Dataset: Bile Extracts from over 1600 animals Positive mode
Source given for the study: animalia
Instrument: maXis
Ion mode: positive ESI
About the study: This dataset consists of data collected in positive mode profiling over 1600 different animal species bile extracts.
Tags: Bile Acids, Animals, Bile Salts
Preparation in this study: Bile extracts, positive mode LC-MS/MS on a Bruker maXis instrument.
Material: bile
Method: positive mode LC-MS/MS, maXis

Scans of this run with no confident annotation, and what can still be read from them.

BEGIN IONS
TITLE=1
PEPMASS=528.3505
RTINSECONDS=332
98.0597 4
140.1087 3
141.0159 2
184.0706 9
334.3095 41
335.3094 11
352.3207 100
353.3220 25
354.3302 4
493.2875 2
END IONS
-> Tentative composition C28H50NO8+.
Fragment ions: 334.3095 = C22H40NO+; 352.3207 = C22H42NO2+

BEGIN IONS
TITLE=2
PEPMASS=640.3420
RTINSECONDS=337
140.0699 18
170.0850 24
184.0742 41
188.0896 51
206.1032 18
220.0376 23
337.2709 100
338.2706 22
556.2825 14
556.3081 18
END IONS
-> Tentatively Hexosyl LPE 18:2, CCCCCC=CCC=CCCCCCCCC(=O)OC(CO)COP(=O)(O)OCCNC1OC(CO)C(O)C(O)C1O or a related isomer (C29H54NO12P, [M+H]+).
Chance of each structure for C29H54NO12P [M+H]+: Hexosyl LPE 18:2, CCCCCC=CCC=CCCCCCCCC(=O)OC(CO)COP(=O)(O)OCCNC1OC(CO)C(O)C(O)C1O, p=0.37; CCCCCC=CCC=CCCCCCCCC(=O)OCC(O)COP(=O)(O)OCCNCC1(O)OCC(O)C(O)C1O, p=0.09; CCCCCC=CCC=CCCCCCCCC(=O)OC(CO)COP(=O)(O)OCCNCC1(O)OCC(O)C(O)C1O, p=0.08; other, p=0.46
Fragment ions: 140.0699 = C7H10NO2+; 188.0896 = C8H14NO4+; 206.1032 = C8H16NO5+; 337.2709 = C21H37O3+; 338.2706 = C20H36NO3+; 556.2825 = C24H47NO11P+

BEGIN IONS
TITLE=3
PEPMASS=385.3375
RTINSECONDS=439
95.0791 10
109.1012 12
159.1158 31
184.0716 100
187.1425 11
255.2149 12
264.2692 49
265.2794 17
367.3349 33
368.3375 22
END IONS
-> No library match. Formula: undetermined.

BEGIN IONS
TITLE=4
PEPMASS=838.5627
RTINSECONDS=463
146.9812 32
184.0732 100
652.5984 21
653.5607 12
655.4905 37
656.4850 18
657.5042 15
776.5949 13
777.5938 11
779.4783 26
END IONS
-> Probably PC 38:6;O2, C46H80NO10P, as [M+H]+.
Fragment ions: 653.5607 = C40H78O4P+; 779.4783 = C43H72O10P+

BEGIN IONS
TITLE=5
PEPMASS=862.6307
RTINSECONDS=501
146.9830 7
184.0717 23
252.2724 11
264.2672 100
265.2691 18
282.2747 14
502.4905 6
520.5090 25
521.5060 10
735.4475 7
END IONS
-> A weak lead: Hex2Cer 34:1;O2, C46H87NO13, [M+H]+.
Fragment ions: 264.2672 = C18H34N+; 520.5090 = C34H66NO2+

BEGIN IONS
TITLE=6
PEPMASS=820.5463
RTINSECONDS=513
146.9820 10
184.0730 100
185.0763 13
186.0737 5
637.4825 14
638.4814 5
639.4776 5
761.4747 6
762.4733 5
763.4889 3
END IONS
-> The ion is C44H80NNaO9P+. Class: Glycerophospholipids. This scan alone may not settle the call.
Fragment ions: 761.4747 = C41H71NaO9P+; 762.4733 = C40H70NNaO9P+
